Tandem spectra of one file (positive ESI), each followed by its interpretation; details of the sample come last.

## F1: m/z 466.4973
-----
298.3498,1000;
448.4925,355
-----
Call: Tentative composition C31H64NO+. This scan alone may not settle the call. Retention time: 3817 s.

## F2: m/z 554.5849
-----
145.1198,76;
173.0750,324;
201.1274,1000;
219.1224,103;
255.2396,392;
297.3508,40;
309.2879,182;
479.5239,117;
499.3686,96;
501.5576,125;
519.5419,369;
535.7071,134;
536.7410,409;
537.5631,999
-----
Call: Tentative composition C36H76NO2+. Retention time: 3821 s.

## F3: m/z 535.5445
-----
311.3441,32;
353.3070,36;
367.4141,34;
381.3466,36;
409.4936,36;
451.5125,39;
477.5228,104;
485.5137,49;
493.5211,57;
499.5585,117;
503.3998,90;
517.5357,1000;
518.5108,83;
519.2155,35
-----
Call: Ion C36H71O2+, likely [M+H]+ of C36H70O2; structure open. Confidence 0.71. Retention time: 3828 s.
Assigned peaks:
  517.5357: C36H69O+

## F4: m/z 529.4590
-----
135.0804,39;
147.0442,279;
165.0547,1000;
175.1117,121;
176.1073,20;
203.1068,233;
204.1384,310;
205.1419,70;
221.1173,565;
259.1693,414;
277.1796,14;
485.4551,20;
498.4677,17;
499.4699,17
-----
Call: Tentatively CCCCCCCCCCCCCCCCCCOC(=O)C=Cc1cc(C(C)(C)C)c(O)c(C(C)(C)C)c1 or a related isomer (C35H60O3, [M+H]+). Confidence 0.69. Retention time: 3833 s.
Assigned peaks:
  259.1693: C17H23O2+
  221.1173: C13H17O3+
  203.1068: C13H15O2+
  175.1117: C12H15O+
  165.0547: C9H9O3+
  147.0442: C9H7O2+
Possible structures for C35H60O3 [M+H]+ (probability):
  69% CCCCCCCCCCCCCCCCCCOC(=O)C=Cc1cc(C(C)(C)C)c(O)c(C(C)(C)C)c1
  31% not listed

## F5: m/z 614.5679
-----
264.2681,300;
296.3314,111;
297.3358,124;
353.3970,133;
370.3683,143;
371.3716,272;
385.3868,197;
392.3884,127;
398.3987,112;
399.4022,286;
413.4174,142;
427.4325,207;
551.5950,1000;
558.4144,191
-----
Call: Tentative composition C37H76NO5+. This scan alone may not settle the call. Retention time: 3847 s.

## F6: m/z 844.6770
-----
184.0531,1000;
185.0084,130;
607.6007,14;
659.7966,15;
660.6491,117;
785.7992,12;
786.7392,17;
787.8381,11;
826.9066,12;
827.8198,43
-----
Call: Likely the lipid PC 40:1 (C48H94NO8P, [M+H]+). This scan alone may not settle the call. Confidence 0.72. Retention time: 3848 s.

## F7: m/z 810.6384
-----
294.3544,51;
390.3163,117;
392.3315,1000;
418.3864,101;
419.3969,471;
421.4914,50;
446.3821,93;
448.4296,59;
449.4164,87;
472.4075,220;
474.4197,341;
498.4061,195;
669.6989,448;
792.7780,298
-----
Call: Tentative composition C47H89NO7P+. This scan alone may not settle the call. Confidence 0.83. Retention time: 3859 s.
Assigned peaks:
  498.4061: C29H57NO3P+
  392.3315: C28H42N+
  390.3163: C28H40N+

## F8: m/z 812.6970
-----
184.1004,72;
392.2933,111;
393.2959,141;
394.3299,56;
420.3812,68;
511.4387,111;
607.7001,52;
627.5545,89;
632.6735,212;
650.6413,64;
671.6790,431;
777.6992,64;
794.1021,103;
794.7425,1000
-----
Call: Tentative composition C48H94NO8+. Much of the strong signal is not assigned to this ion. Retention time: 3861 s.

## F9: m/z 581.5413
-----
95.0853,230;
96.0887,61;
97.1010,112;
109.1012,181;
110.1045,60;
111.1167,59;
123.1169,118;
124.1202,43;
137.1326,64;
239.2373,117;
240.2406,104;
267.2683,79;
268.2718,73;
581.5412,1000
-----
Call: Tentative composition C37H71O4+. What was isolated is the M+2 isotope of that ion. Confidence 0.57. Retention time: 3864 s.

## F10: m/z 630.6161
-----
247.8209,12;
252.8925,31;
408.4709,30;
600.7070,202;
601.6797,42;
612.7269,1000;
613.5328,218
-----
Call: Composition C42H80NO2+; not identified further. This scan alone may not settle the call. Much of the strong signal is not assigned to this ion. Retention time: 3873 s.

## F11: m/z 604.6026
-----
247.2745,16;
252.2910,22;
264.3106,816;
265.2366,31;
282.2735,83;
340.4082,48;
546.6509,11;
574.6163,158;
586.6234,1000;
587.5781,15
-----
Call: Composition C40H78NO2+; not identified further. This scan alone may not settle the call. Much of the strong signal is not assigned to this ion. Retention time: 3878 s.

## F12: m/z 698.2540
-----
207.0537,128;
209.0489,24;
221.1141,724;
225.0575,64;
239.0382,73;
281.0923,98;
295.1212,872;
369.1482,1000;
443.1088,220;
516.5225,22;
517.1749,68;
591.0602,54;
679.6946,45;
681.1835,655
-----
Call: Reads as siloxane background ion. This scan alone may not settle the call. Confidence 0.93. Retention time: 3883 s.

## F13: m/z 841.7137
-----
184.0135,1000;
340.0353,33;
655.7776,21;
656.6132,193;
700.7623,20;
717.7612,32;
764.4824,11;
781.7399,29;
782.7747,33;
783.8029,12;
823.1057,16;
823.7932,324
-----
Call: A weak lead: SM 44:2;O2, C49H97N2O6P, [M+H]+. This scan alone may not settle the call. Confidence 0.53. Retention time: 3885 s.
Assigned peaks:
  656.6132: C40H83NO3P+

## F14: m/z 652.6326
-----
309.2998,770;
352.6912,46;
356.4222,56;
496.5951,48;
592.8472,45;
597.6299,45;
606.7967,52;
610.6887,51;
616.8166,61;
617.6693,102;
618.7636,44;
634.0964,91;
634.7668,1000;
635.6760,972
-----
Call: Reads as inorganic or metal-containing ion. Confidence 0.65. Retention time: 3886 s.

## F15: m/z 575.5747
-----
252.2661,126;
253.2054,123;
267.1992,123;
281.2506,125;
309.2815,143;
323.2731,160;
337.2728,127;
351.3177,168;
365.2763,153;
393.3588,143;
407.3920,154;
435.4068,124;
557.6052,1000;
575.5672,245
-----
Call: Tentative composition C39H75O2+. Another ion of the same compound would help confirm this. Much of the strong signal is not assigned to this ion. Retention time: 3887 s.

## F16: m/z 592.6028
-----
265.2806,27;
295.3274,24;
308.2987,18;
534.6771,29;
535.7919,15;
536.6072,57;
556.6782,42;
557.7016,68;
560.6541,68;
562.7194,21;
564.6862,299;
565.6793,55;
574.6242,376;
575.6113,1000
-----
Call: Reads as inorganic or metal-containing ion. Confidence 0.65. Retention time: 3896 s.

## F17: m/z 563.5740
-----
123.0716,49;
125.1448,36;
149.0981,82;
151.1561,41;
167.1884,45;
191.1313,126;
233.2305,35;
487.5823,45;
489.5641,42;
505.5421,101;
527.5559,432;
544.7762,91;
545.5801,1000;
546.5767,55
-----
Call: Composition C38H75O2+; not identified further. This scan alone may not settle the call. Retention time: 3897 s.

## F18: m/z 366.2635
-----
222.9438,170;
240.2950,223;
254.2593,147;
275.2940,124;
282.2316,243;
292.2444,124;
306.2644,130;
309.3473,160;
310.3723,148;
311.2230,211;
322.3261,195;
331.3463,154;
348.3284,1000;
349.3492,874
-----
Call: Tentative composition C21H36NO4+. Retention time: 3921 s.

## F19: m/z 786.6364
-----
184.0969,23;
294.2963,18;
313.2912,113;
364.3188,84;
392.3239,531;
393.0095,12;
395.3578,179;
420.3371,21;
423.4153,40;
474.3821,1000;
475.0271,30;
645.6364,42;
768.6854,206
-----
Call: Tentative composition C45H89NO7P+. This scan alone may not settle the call. Retention time: 3923 s.

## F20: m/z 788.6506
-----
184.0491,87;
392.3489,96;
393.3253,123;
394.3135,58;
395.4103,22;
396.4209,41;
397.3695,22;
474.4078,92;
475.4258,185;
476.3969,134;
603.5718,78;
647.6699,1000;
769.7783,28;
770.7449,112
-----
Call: Composition C45H91NO7P+; not identified further. Likely class: Glycerophospholipids. This scan alone may not settle the call. Confidence 0.95. Retention time: 3939 s.
Assigned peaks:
  647.6699: C44H87O2+
  603.5718: C40H75O3+
  475.4258: C28H60O3P+
  474.4078: C27H57NO3P+
  396.4209: C26H54NO+
  393.3253: C24H43NO3+•

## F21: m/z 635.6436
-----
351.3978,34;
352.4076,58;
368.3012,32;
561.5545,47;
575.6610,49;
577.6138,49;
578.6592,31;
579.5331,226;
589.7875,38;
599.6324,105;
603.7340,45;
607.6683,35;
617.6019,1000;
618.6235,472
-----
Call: Reads as inorganic or metal-containing ion. Confidence 0.65. Retention time: 3941 s.

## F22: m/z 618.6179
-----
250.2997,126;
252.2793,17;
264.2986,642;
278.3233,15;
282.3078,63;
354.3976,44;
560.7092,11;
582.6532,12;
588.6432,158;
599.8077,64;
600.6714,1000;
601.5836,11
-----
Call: Composition C41H80NO2+; not identified further. This scan alone may not settle the call. Much of the strong signal is not assigned to this ion. Retention time: 3943 s.

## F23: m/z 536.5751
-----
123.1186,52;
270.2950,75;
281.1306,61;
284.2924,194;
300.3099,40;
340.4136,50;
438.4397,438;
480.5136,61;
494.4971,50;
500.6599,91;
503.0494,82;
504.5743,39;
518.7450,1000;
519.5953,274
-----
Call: Composition C36H74NO+; not identified further. This scan alone may not settle the call. Retention time: 3948 s.

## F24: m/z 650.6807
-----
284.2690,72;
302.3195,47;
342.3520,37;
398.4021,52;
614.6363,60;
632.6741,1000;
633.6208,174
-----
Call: Reads as inorganic or metal-containing ion. This scan alone may not settle the call. Confidence 0.78. Retention time: 3951 s.

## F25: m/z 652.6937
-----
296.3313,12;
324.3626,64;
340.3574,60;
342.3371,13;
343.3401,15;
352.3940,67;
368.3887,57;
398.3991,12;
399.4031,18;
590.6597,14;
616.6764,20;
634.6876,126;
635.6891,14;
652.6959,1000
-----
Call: Candidate ion formulas, none certain: C43H90NO2+ (score 0.58, explains 81%). Assuming C43H90NO2+: fragment formulas: 634.6876 C43H88NO+, 616.6764 C43H86N+, 590.6597 C41H84N+, 398.3991 C25H52NO2+, 368.3887 C24H50NO+, 352.3940 C24H50N+, 342.3371 C21H44NO2+, 340.3574 C22H46NO+, 324.3626 C22H46N+, 296.3313 C20H42N+. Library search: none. Retention time: 3957 s.

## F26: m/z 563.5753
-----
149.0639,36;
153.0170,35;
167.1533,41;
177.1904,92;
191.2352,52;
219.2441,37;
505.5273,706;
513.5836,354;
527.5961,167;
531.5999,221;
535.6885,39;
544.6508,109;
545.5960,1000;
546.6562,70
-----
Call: Composition C38H75O2+; not identified further. This scan alone may not settle the call. Much of the strong signal is not assigned to this ion. Retention time: 3959 s.

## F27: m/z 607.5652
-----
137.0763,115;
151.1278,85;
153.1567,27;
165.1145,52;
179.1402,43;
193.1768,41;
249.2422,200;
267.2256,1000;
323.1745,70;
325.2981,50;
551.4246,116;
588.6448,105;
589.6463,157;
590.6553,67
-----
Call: Composition C39H75O4+; not identified further. This scan alone may not settle the call. Retention time: 3960 s.

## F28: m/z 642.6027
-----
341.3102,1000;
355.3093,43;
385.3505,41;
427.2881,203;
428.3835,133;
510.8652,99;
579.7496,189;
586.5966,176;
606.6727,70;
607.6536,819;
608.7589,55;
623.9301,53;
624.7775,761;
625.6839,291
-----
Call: Tentative composition C39H80NO5+. Retention time: 3961 s.

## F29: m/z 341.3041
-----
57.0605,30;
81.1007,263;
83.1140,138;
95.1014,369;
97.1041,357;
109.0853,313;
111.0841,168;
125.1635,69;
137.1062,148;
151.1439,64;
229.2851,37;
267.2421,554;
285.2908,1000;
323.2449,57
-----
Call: Tentative composition C21H41O3+. This scan alone may not settle the call. Much of the strong signal is not assigned to this ion. Retention time: 3966 s.

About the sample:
Sample origin: Homo sapiens
Mass spectrometer: LTQ Orbitrap Velos
Extract: MPLEx chloroform phase (lipids)
Method: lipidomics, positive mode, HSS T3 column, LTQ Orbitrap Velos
Time: 24 h
Treatment: icMERS-CoV infection
Material: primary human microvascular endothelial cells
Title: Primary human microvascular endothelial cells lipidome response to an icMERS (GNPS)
Tags: omics, lipidomics, MERS-CoV
Accession: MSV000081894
